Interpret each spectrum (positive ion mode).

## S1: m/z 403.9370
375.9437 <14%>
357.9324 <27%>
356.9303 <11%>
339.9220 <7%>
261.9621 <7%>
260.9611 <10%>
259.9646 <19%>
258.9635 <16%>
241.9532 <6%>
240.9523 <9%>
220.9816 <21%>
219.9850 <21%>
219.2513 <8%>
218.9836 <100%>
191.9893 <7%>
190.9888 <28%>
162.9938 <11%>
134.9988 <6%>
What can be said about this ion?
Likely inorganic or metal-containing ion. RT = 0.6 min

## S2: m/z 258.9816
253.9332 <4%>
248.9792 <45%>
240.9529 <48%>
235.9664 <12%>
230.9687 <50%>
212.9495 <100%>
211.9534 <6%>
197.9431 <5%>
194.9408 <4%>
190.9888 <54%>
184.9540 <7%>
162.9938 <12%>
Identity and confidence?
Likely inorganic or metal-containing ion. RT = 0.5 min

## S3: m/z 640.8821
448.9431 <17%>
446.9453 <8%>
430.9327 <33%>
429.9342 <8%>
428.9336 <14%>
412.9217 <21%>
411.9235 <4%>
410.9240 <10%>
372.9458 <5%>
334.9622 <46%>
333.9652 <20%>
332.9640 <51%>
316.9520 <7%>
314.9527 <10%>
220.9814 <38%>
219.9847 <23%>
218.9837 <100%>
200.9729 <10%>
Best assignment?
Likely inorganic or metal-containing ion. RT = 0.6 min

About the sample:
Source given for the study: environmental samples
Acquired on: Q Exactive
Study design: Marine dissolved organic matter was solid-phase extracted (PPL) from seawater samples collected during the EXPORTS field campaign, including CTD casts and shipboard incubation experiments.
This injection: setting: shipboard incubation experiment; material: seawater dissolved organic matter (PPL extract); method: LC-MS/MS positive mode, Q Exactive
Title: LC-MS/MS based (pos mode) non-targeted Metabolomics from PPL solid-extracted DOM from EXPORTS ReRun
